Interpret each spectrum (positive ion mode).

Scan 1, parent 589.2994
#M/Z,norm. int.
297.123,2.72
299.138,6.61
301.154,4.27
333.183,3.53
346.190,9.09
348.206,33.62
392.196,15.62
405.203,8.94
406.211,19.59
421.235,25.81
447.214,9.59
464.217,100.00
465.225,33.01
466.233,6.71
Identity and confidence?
Ion C33H41N4O6+, likely [M+H]+ of C33H40N4O6; structure open. Retention time: 4.7 min.
Ranked candidates for C33H40N4O6 [M+H]+: CC=C1C(=CC2=NC(=Cc3[nH]c(CC4NC(=O)C(CC)=C4C)c(C)c3CCC(=O)O)C(CCC(=O)O)=C2C)NC(=O)C1C (in silico) (0.13); other (0.87)
Peak formulas, by exact mass: 299.138 C17H19N2O3+; 301.154 C17H21N2O3+; 346.190 C22H24N3O+; 348.206 C22H26N3O+; 392.196 C23H26N3O3+; 406.211 C24H28N3O3+; 421.235 C25H31N3O3+•; 464.217 C26H30N3O5+; 465.225 C26H31N3O5+•; 466.233 C26H32N3O5+

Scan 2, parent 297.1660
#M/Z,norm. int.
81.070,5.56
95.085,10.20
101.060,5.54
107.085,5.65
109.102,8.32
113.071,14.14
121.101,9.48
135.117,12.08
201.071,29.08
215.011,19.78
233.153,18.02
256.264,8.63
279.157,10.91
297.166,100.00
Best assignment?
Ion formula C14H26NaO5+; adduct and structure open. This ion alone may not settle the call. Retention time: 4.4 min.

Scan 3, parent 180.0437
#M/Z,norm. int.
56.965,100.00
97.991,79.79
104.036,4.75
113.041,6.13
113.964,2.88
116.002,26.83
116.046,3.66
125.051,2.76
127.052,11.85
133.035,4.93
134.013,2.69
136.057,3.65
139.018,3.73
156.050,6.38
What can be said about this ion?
Reads as calcium adduct ion (CaC6H10N3O+). Retention time: 5.0 min.

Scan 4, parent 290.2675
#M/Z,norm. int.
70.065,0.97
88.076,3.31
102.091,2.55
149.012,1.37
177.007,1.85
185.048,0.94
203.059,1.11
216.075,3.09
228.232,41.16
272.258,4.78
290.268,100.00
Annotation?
[M+H]+ of C16H35NO3; probably 2-[decyl-[2-(2-hydroxyethoxy)ethyl]amino]ethanol, CCCCCCCCCCN(CCO)CCOCCO or a near isomer. Retention time: 4.7 min.
Ranked candidates for C16H35NO3 [M+H]+: 2-[decyl-[2-(2-hydroxyethoxy)ethyl]amino]ethanol, CCCCCCCCCCN(CCO)CCOCCO (0.75); other (0.25)
Peak formulas, by exact mass: 88.076 C4H10NO+; 102.091 C5H12NO+; 228.232 C14H30NO+ (loss of C2H6O2); 272.258 C16H34NO2+ (loss of H2O); 290.268 C16H36NO3+ (precursor)

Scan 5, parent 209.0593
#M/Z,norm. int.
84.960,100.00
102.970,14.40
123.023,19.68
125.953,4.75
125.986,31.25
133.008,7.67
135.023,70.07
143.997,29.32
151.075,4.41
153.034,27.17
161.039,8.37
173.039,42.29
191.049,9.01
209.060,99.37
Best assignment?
Reads as calcium adduct ion (CaC8H13N2O2+). A better scan would help confirm this. Retention time: 4.6 min.

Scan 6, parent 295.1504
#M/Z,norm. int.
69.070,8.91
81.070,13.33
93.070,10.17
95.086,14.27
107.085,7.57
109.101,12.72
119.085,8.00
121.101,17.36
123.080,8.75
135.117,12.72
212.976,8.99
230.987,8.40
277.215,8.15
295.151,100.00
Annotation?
Tentative composition C14H24NaO5+. This ion alone may not settle the call. Retention time: 5.0 min.
Peak formulas, by exact mass: 69.070 C5H9+; 81.070 C6H9+; 93.070 C7H9+; 95.086 C7H11+; 107.085 C8H11+; 109.101 C8H13+; 119.085 C9H11+; 121.101 C9H13+; 123.080 C8H11O+; 135.117 C10H15+; 295.151 C14H24NaO5+ (precursor)

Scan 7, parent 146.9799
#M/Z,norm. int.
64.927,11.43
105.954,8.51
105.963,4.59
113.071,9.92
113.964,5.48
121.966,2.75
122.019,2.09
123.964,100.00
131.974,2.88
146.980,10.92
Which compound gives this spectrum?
Reads as inorganic or metal-containing ion. Retention time: 5.0 min.

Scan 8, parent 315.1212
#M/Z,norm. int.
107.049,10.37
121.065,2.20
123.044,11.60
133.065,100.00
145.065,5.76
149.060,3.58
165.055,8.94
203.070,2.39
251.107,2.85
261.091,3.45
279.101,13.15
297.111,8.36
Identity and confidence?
Tentatively 6-Hydroxyenterolactone, O=C1OCC(Cc2cccc(O)c2)C1Cc1cc(O)ccc1O or a related isomer (C18H18O5, [M+H]+). Retention time: 4.2 min.
Ranked candidates for C18H18O5 [M+H]+: 5-Hydroxyenterolactone, O=C1OCC(Cc2cccc(O)c2)C1Cc1cc(O)cc(O)c1 (0.26); 4'-Hydroxyenterolactone, O=C1OCC(Cc2ccc(O)c(O)c2)C1Cc1cccc(O)c1 (0.10); 4-Hydroxyenterolactone, O=C1OCC(Cc2cccc(O)c2)C1Cc1ccc(O)c(O)c1 (0.08); 6'-Hydroxyenterolactone, O=C1OCC(Cc2cc(O)ccc2O)C1Cc1cccc(O)c1 (0.04); 6-Hydroxyenterolactone, O=C1OCC(Cc2cccc(O)c2)C1Cc1cc(O)ccc1O (0.04); other (0.48)
Peak formulas, by exact mass: 107.049 C7H7O+; 123.044 C7H7O2+; 133.065 C9H9O+; 145.065 C10H9O+; 165.055 C9H9O3+; 279.101 C18H15O3+ (loss of 2 H2O); 297.111 C18H17O4+ (loss of H2O)

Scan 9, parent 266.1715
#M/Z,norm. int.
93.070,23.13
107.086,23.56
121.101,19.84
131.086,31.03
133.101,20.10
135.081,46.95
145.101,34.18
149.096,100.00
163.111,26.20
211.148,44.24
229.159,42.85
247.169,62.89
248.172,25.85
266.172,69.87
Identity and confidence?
Ion C13H25NNaO3+, likely [M+Na]+ of C13H25NO3; structure open. This ion alone may not settle the call. Retention time: 4.9 min.
Peak formulas, by exact mass: 93.070 C7H9+; 107.086 C8H11+; 121.101 C9H13+; 131.086 C10H11+; 133.101 C10H13+; 135.081 C9H11O+; 145.101 C11H13+; 149.096 C10H13O+; 163.111 C11H15O+; 266.172 C13H25NNaO3+ (precursor)

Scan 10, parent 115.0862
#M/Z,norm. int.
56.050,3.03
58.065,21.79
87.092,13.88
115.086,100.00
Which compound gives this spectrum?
Tentatively 1,3-Dimethyl-2-imidazolidinone, CN1CCN(C)C1=O (C5H10N2O, [M+H]+). Retention time: 4.4 min.
Ranked candidates for C5H10N2O [M+H]+: 1,3-Dimethyl-2-imidazolidinone, CN1CCN(C)C1=O (0.68); 1-methylpiperazin-2-one, CN1CCNCC1=O (0.07); other (0.25)
Peak formulas, by exact mass: 56.050 C3H6N+ (loss of C2H5NO); 58.065 C3H8N+ (loss of C2H3NO); 87.092 C4H11N2+ (loss of CO); 115.086 C5H11N2O+ (precursor)

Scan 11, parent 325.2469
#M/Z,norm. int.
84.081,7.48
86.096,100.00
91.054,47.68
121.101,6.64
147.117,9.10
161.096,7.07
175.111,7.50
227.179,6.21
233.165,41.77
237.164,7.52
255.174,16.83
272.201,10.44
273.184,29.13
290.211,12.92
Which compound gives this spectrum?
Neutral losses: H2O + NH3 to 290.211. By mass alone: 147.117 C11H15+, 121.101 C9H13+, 91.054 C7H7+, 86.096 C5H12N+, 84.081 C5H10N+. Ranked ion formulas (unconfirmed): C18H33N2O3+ (71% of fragment height). Retention time: 4.6 min.

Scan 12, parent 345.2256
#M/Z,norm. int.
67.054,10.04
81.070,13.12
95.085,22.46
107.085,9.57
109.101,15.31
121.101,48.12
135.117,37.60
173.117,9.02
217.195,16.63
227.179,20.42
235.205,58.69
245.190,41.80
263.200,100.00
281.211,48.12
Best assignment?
Tentatively the lipid FA 18:2;O4 (C18H32O6, [M+H]+). Retention time: 4.2 min.
Peak formulas, by exact mass: 67.054 C5H7+; 81.070 C6H9+; 95.085 C7H11+; 107.085 C8H11+; 109.101 C8H13+; 121.101 C9H13+; 135.117 C10H15+; 173.117 C9H17O3+; 217.195 C16H25+; 227.179 C17H23+; 235.205 C16H27O+; 245.190 C17H25O+; 263.200 C17H27O2+ (loss of CH6O4); 281.211 C17H29O3+ (loss of CH2O2 + H2O)

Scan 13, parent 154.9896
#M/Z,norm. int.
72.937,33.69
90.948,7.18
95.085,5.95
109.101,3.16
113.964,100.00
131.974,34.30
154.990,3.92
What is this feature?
Reads as inorganic or metal-containing ion. Retention time: 4.5 min.

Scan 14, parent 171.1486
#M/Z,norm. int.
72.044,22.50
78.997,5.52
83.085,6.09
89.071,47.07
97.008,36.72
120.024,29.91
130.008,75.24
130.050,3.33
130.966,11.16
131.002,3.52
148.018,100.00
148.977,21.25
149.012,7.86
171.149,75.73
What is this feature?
Ion C9H19N2O+, likely [M+H]+ of C9H18N2O; structure open. Much of the strong signal is not assigned to this ion. Retention time: 4.3 min.

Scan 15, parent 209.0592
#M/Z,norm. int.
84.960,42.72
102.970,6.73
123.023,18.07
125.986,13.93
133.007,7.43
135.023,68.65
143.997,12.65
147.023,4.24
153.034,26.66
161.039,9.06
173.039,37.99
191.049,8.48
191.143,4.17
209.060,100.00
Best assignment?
Neutral losses: H2O to 191.049, 2 H2O to 173.039. Retention time: 4.2 min.

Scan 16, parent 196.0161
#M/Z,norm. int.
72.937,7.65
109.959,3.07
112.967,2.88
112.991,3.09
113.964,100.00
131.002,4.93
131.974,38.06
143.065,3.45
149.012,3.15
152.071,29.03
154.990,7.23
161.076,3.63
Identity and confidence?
Reads as iron adduct ion (FeC6H10N3O+). Retention time: 4.8 min.

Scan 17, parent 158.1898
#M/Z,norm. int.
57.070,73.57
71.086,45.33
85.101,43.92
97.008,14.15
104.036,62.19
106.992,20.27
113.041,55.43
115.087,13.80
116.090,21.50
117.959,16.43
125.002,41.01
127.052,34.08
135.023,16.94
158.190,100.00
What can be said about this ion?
Ion formula C10H24N+; adduct and structure open. Retention time: 4.7 min.

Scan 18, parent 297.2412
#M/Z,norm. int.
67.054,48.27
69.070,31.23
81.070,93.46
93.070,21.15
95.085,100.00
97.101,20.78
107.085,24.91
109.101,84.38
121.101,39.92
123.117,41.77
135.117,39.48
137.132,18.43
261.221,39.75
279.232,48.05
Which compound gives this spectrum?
Tentatively the lipid FA 18:1;O2 (C18H34O4, [M+H-H2O]+). Retention time: 4.8 min.
Peak formulas, by exact mass: 67.054 C5H7+; 69.070 C5H9+; 81.070 C6H9+; 93.070 C7H9+; 95.085 C7H11+; 97.101 C7H13+; 107.085 C8H11+; 109.101 C8H13+; 121.101 C9H13+; 123.117 C9H15+; 135.117 C10H15+; 137.132 C10H17+; 261.221 C18H29O+ (loss of 2 H2O); 279.232 C18H31O2+ (loss of H2O)

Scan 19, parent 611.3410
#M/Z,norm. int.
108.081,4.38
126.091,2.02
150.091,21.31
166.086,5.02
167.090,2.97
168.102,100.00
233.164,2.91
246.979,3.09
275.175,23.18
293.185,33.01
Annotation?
Tentative composition C33H47N4O7+. Likely class: Tetrapyrroles and derivatives. A better scan would help confirm this. Retention time: 4.9 min.
Peak formulas, by exact mass: 108.081 C7H10N+; 150.091 C9H12NO+; 166.086 C9H12NO2+; 168.102 C9H14NO2+; 275.175 C16H23N2O2+; 293.185 C16H25N2O3+

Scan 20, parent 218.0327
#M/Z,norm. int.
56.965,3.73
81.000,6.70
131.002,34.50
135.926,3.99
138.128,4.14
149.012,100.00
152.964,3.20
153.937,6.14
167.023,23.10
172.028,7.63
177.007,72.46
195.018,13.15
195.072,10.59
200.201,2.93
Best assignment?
Reads as metal adduct ion. Retention time: 4.6 min.

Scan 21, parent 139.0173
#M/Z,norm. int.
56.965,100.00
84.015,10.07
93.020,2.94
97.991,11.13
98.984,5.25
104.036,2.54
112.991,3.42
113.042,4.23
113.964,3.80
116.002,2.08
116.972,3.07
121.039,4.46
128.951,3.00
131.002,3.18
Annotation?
Reads as calcium adduct ion (CaC4H7N2O+). Retention time: 4.9 min.

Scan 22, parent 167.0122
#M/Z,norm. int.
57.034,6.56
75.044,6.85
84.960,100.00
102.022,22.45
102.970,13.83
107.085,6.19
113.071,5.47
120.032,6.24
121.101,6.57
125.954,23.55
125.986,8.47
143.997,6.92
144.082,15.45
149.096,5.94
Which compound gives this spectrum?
Reads as calcium adduct ion (CaC5H7N2O2+). Retention time: 4.6 min.

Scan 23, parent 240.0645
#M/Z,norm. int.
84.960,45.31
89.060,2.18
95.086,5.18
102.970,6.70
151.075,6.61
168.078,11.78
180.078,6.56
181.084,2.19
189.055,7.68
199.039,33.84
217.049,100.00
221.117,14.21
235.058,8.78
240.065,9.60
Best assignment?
Reads as calcium adduct ion (CaC8H14N3O3+). Retention time: 4.6 min.

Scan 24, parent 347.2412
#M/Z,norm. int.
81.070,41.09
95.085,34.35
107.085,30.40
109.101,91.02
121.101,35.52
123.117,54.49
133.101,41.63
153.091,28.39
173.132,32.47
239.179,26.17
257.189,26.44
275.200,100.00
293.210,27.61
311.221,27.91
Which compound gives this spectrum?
Tentatively the lipid FA 18:1;O4 (C18H34O6, [M+H]+). Retention time: 4.2 min.
Peak formulas, by exact mass: 81.070 C6H9+; 95.085 C7H11+; 107.085 C8H11+; 109.101 C8H13+; 121.101 C9H13+; 123.117 C9H15+; 133.101 C10H13+; 153.091 C9H13O2+; 173.132 C13H17+; 257.189 C18H25O+ (loss of H10O5); 275.200 C18H27O2+ (loss of H8O4); 293.210 C18H29O3+ (loss of 3 H2O); 311.221 C18H31O4+ (loss of 2 H2O)

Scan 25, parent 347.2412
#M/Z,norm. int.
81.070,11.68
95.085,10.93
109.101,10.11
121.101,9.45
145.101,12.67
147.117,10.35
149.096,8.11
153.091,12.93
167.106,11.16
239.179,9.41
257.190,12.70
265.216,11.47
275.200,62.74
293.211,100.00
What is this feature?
Ion C18H35O6+, likely [M+H]+ of C18H34O6; structure open. Retention time: 4.7 min.
Ranked candidates for C18H34O6 [M+H]+: Phloionic acid, O=C(O)CCCCCCCC(O)C(O)CCCCCCCC(=O)O (0.30); other (0.70)
Peak formulas, by exact mass: 81.070 C6H9+; 95.085 C7H11+; 109.101 C8H13+; 121.101 C9H13+; 145.101 C11H13+; 147.117 C11H15+; 149.096 C10H13O+; 153.091 C9H13O2+; 167.106 C10H15O2+; 257.190 C18H25O+ (loss of H10O5); 265.216 C17H29O2+ (loss of CH6O4); 275.200 C18H27O2+ (loss of H8O4); 293.211 C18H29O3+ (loss of 3 H2O)

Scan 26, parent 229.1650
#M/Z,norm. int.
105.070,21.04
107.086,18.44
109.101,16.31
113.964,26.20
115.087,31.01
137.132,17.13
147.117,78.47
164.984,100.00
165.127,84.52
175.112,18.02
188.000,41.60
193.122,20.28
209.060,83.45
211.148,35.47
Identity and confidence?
By mass alone: 115.087 C5H11N2O+. Retention time: 4.9 min.

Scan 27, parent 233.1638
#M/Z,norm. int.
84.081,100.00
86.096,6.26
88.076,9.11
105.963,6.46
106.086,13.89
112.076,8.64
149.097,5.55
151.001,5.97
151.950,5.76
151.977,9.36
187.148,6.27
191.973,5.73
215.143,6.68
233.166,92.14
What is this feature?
Ion C14H21N2O+, likely [M+H]+ of C14H20N2O; structure open. Retention time: 4.5 min.
Ranked candidates for C14H20N2O [M+H]+: Cc1cccc(C)c1NC(=O)CN(C)C1CC1 (in silico) (0.10); other (0.90)
Peak formulas, by exact mass: 84.081 C5H10N+; 86.096 C5H12N+; 88.076 C4H10NO+; 112.076 C6H10NO+; 149.097 C10H13O+ (loss of C4H8N2); 233.166 C14H21N2O+ (precursor)

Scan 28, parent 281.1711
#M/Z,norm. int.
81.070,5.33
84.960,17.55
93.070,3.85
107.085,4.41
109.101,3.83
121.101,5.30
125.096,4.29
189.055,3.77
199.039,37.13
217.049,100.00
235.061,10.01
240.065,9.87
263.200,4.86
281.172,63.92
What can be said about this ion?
Tentative composition C14H26NaO4+. This ion alone may not settle the call. Much of the strong signal is not assigned to this ion. Retention time: 4.4 min.

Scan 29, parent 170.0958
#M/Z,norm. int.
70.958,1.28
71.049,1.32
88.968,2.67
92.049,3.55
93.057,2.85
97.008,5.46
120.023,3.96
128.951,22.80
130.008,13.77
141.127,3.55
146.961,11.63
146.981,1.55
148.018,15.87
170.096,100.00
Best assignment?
Tentative composition C12H12N+. Retention time: 4.7 min.

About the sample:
Sample origin: Varecia variegata
Instrument: Q Exactive
Preparation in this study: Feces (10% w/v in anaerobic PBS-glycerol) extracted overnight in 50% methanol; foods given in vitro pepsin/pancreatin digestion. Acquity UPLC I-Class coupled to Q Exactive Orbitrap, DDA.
Extract: 50% methanol
Material: feces
Method: LC-MS/MS, Q Exactive, DDA
Title: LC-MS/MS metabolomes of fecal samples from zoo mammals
Keywords: Feces
MassIVE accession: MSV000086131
